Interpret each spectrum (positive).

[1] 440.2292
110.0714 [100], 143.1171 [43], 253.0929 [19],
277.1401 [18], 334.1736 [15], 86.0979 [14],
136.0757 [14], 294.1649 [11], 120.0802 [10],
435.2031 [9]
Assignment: Fragments with one fitting formula: 136.0757 C8H10NO+, 120.0802 C8H10N+. No formula scored well. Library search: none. Elutes at 3.1 min.

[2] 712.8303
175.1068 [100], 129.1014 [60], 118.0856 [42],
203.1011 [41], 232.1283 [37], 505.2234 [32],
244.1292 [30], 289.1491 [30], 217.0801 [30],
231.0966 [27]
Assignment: Fragments with one fitting formula: 118.0856 C5H12NO2+. No formula scored well. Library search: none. Elutes at 3.1 min.

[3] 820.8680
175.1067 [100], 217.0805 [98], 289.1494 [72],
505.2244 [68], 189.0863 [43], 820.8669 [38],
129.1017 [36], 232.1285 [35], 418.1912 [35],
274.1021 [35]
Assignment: No formula scored well. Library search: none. Elutes at 3.2 min.

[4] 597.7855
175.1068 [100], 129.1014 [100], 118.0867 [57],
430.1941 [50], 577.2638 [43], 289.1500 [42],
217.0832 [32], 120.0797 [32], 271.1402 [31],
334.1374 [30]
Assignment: Fragments with one fitting formula: 118.0867 C5H12NO2+. No formula scored well. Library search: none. Elutes at 3.2 min.

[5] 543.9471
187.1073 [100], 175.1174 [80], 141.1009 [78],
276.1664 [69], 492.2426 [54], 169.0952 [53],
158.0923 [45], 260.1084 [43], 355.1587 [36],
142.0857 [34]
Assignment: No formula scored well. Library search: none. Elutes at 3.3 min.

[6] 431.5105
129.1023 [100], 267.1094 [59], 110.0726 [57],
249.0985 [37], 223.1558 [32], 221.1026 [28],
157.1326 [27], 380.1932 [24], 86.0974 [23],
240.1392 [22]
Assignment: Fragments with one fitting formula: 129.1023 C6H13N2O+. No formula scored well. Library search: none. Elutes at 3.3 min.

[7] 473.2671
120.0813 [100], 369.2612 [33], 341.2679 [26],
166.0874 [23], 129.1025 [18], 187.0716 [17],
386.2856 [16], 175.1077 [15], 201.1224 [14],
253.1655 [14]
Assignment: Fragments with one fitting formula: 129.1025 C6H13N2O+, 120.0813 C8H10N+. Commonly read as 120.0813 (phenylalanine immonium), though other structures fit. No formula scored well. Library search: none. Elutes at 3.3 min.

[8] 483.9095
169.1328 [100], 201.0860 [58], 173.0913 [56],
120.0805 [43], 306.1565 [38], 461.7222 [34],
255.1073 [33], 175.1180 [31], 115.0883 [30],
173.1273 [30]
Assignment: Fragments with one fitting formula: 173.0913 C7H13N2O3+, 120.0805 C8H10N+. Commonly read as 120.0805 (phenylalanine immonium), though other structures fit. No formula scored well. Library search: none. Elutes at 3.4 min.

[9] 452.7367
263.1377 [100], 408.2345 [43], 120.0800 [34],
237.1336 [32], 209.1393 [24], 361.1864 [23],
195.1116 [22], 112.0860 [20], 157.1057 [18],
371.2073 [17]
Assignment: Fragments with one fitting formula: 120.0800 C8H10N+, 112.0860 C5H10N3+. Commonly read as 120.0800 (phenylalanine immonium), though other structures fit. No formula scored well. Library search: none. Elutes at 3.5 min.

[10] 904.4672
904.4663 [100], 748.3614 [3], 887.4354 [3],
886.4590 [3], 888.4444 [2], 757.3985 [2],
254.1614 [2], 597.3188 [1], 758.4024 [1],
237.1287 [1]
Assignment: [M+H]+ of C44H61N11O10; a weak lead is [des-Arg(9)]-bradykinin, N=C(N)NCCCC(N)C(=O)N1CCCC1C(=O)N1CCCC1C(=O)NCC(=O)NC(Cc1ccccc1)C(=O)NC(CO)C(=O)N1CCCC1C(=O)NC(Cc1ccccc1)C(=O)O or something close to it. Estimated probability 0.51. Elutes at 3.5 min.
Structure candidates for C44H61N11O10 [M+H]+, most likely first: [des-Arg(9)]-bradykinin, N=C(N)NCCCC(N)C(=O)N1CCCC1C(=O)N1CCCC1C(=O)NCC(=O)NC(Cc1ccccc1)C(=O)NC(CO)C(=O)N1CCCC1C(=O)NC(Cc1ccccc1)C(=O)O, p=0.38; none of these, p=0.62
Peaks: 254.1614 C11H20N5O2+; 748.3614 C38H50N7O9+; 886.4590 C44H60N11O9+ (H2O lost); 887.4354 C44H59N10O10+ (NH3 lost); 888.4444 C44H60N10O10+•; 904.4663 C44H62N11O10+ precursor

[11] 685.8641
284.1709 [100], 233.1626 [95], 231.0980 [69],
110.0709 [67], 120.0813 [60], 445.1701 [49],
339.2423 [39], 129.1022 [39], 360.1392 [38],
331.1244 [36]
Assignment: Fragments with one fitting formula: 120.0813 C8H10N+. Commonly read as 120.0813 (phenylalanine immonium), though other structures fit. No formula scored well. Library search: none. Elutes at 3.7 min.

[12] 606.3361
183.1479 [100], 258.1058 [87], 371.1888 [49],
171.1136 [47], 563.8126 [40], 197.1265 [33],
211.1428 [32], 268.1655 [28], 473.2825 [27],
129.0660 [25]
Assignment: No formula scored well. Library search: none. Elutes at 3.8 min.

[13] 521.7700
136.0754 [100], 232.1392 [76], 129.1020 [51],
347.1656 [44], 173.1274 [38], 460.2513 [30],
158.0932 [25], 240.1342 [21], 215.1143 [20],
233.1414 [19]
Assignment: No formula scored well. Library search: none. Elutes at 3.8 min.

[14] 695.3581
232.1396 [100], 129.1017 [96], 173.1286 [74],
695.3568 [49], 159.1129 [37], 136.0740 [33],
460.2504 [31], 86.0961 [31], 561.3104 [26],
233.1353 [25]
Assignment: Fragments with one fitting formula: 86.0961 C5H12N+. No formula scored well. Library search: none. Elutes at 3.8 min.

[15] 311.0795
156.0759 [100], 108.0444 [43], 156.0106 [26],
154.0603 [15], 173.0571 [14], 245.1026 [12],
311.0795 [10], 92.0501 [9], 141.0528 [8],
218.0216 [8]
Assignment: [M+H]+ of C12H14N4O4S, probably Sulfadimethoxine, COc1cc(NS(=O)(=O)c2ccc(N)cc2)nc(OC)n1. Likely class: Benzene and substituted derivatives. Estimated probability 0.78. Elutes at 3.8 min.
Structure candidates for C12H14N4O4S [M+H]+, most likely first: Sulfadimethoxine, COc1cc(NS(=O)(=O)c2ccc(N)cc2)nc(OC)n1, p=0.78; sulphamoprine, COc1cc(OC)nc(NS(=O)(=O)c2ccc(N)cc2)n1, p=0.09; Sulfadoxine, COc1ncnc(NS(=O)(=O)c2ccc(N)cc2)c1OC, p=0.05; none of these, p=0.08
Peaks: 92.0501 C6H6N+ (piece *c1ccc(N)cc1); 108.0444 C6H6NO+; 154.0603 C6H8N3O2+ (piece *Nc1cc(OC)nc(OC)n1); 156.0106 C6H6NO2S+ (piece *S(=O)(=O)c1ccc(N)cc1); 156.0759 C6H10N3O2+ (piece *Nc1cc(OC)nc(OC)n1); 173.0571 C9H7N3O+•; 218.0216 C6H8N3O4S+ (piece *S(=O)(=O)Nc1cc(OC)nc(OC)n1); 245.1026 C12H13N4O2+ (H2O2S lost); 311.0795 C12H15N4O4S+ precursor

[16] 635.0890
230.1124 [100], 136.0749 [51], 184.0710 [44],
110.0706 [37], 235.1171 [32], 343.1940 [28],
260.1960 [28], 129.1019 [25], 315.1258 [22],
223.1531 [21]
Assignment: Fragments with one fitting formula: 110.0706 C5H8N3+. Commonly read as 110.0706 (histidine immonium), though other structures fit. No formula scored well. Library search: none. Elutes at 3.9 min.

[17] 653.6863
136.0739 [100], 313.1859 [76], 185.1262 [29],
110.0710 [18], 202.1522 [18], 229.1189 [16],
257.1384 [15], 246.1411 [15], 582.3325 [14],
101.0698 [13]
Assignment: Fragments with one fitting formula: 101.0698 C4H9N2O+. No formula scored well. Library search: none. Elutes at 4.1 min.

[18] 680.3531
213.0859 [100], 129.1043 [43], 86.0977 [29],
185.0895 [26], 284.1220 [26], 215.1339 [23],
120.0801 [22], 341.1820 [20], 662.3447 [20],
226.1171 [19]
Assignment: Neutral losses: H2O to 662.3447. Fragments with one fitting formula: 120.0801 C8H10N+. Commonly read as 120.0801 (phenylalanine immonium), though other structures fit. No formula scored well. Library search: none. Elutes at 4.2 min.

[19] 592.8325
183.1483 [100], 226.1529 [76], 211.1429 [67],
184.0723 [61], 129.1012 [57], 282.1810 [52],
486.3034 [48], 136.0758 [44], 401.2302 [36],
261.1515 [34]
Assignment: Fragments with one fitting formula: 136.0758 C8H10NO+. Commonly read as 136.0758 (tyrosine immonium), though other structures fit. No formula scored well. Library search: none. Elutes at 4.3 min.

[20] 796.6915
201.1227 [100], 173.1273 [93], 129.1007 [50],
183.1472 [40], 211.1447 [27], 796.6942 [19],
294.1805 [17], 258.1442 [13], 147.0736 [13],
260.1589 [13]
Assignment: No formula scored well. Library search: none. Elutes at 4.6 min.

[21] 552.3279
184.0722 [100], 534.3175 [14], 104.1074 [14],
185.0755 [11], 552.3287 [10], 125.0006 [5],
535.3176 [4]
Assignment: Tentatively the lipid LPC 18:2;O2 (C26H50NO9P, [M+H]+). Estimated probability 0.75. Elutes at 4.6 min.
Peaks: 104.1074 C5H14NO+; 184.0722 C5H15NO4P+; 534.3175 C26H49NO8P+ (H2O lost); 552.3287 C26H51NO9P+ precursor

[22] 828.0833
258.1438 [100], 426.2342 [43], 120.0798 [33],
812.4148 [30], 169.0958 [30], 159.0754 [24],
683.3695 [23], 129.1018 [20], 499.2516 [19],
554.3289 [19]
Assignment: Fragments with one fitting formula: 159.0754 C6H11N2O3+, 120.0798 C8H10N+. Commonly read as 120.0798 (phenylalanine immonium), though other structures fit. No formula scored well. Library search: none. Elutes at 4.8 min.

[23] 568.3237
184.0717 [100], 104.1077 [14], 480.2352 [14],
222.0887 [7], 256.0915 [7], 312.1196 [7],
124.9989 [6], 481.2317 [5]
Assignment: Ion C26H51NO10P+, likely [M+H]+ of C26H50NO10P; structure open. Likely class: Glycerophospholipids. Estimated probability 0.79. Elutes at 4.9 min.
Structure candidates for C26H50NO10P [M+H]+, most likely first: CCCCCC(C=CC=CCCCCCCCC(=O)OC(COO)COP(=O)([O-])OCC[N+](C)(C)C)OO (in silico), p=0.04; CCCCCC=CC=CC(CCCCCCCC(=O)OC(COO)COP(=O)([O-])OCC[N+](C)(C)C)OO (in silico), p=0.04; CCCCCC(C=CC=CCCCCCCCC(=O)OCC(COP(=O)([O-])OCC[N+](C)(C)C)OO)OO (in silico), p=0.03; none of these, p=0.89
Peaks: 104.1077 C5H14NO+; 124.9989 C2H6O4P+; 184.0717 C5H15NO4P+; 222.0887 C8H17NO4P+; 312.1196 C11H23NO7P+; 480.2352 C21H39NO9P+ (C5H12O lost)

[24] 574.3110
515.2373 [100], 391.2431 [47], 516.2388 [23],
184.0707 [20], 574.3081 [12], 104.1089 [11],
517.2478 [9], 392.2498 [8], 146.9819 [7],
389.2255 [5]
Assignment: Tentatively the lipid PC 18:1;O (C26H50NO9P, [M+Na]+). Estimated probability 0.83. Elutes at 4.9 min.
Peaks: 146.9819 C2H5NaO4P+; 389.2255 C23H34O3P+; 391.2431 C21H36NaO5+; 515.2373 C23H41NaO9P+ (C3H9N lost); 574.3081 C26H50NNaO9P+ precursor

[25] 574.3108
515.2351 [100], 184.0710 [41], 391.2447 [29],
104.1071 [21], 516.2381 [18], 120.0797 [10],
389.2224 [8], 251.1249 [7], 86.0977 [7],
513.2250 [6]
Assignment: Tentatively the lipid PC 18:1;O (C26H50NO9P, [M+Na]+). Estimated probability 0.81. Elutes at 4.9 min.
Peaks: 104.1071 C5H14NO+; 120.0797 C8H10N+; 251.1249 C12H20NaO4+; 389.2224 C23H34O3P+; 515.2351 C23H41NaO9P+ (C3H9N lost)

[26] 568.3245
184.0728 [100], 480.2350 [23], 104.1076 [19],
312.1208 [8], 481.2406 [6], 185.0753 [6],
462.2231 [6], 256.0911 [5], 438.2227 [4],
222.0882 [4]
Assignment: Ion C26H51NO10P+, likely [M+H]+ of C26H50NO10P; structure open. Likely class: Glycerophospholipids. Estimated probability 0.81. Elutes at 5.0 min.
Structure candidates for C26H50NO10P [M+H]+, most likely first: CCCCCC(C=CC=CCCCCCCCC(=O)OC(COO)COP(=O)([O-])OCC[N+](C)(C)C)OO (in silico), p=0.04; CCCCCC=CC=CC(CCCCCCCC(=O)OC(COO)COP(=O)([O-])OCC[N+](C)(C)C)OO (in silico), p=0.04; CCCCCC(C=CC=CCCCCCCCC(=O)OCC(COP(=O)([O-])OCC[N+](C)(C)C)OO)OO (in silico), p=0.03; none of these, p=0.89
Peaks: 104.1076 C5H14NO+; 184.0728 C5H15NO4P+; 222.0882 C8H17NO4P+; 438.2227 C19H37NO8P+; 480.2350 C21H39NO9P+ (C5H12O lost)

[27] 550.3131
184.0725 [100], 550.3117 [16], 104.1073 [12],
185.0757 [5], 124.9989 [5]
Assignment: Ion C26H49NO9P+, likely [M+H]+ of C26H48NO9P; structure open. Likely class: Glycerophospholipids. Estimated probability 0.88. Elutes at 5.0 min.
Peaks: 104.1073 C5H14NO+; 124.9989 C2H6O4P+; 184.0725 C5H15NO4P+; 550.3117 C26H49NO9P+ precursor

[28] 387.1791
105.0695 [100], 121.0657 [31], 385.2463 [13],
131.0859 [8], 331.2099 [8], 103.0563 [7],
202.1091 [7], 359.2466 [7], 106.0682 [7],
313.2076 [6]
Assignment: Ion C22H27O6+, likely [M+H]+ of C22H26O6; structure open. Estimated probability 0.80. Elutes at 5.1 min.
Structure candidates for C22H26O6 [M+H]+, most likely first: Cc1ccc(C2OC3COC(c4ccc(C)cc4)OC3C(C(O)CO)O2)cc1, p=0.44; Cc1ccc(C2OC3COC(c4ccccc4C)OC3C(C(O)CO)O2)cc1, p=0.06; Cc1cccc(C2OC3COC(c4cccc(C)c4)OC3C(C(O)CO)O2)c1, p=0.05; none of these, p=0.45
Peaks: 105.0695 C8H9+; 131.0859 C10H11+

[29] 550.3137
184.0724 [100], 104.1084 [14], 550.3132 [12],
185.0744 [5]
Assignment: Ion C26H49NO9P+, likely [M+H]+ of C26H48NO9P; structure open. Estimated probability 0.88. Elutes at 5.1 min.
Peaks: 184.0724 C5H15NO4P+; 550.3132 C26H49NO9P+ precursor

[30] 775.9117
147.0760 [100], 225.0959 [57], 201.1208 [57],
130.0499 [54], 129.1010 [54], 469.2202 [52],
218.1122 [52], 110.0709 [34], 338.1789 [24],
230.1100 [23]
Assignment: Fragments with one fitting formula: 147.0760 C5H11N2O3+, 130.0499 C5H8NO3+. No formula scored well. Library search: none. Elutes at 5.1 min.

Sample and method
Organism or sample type: Mus musculus
Instrument: impact
Extract: methanol-water (1:1)
Health: colorectal cancer
Material: caecum tissue
Method: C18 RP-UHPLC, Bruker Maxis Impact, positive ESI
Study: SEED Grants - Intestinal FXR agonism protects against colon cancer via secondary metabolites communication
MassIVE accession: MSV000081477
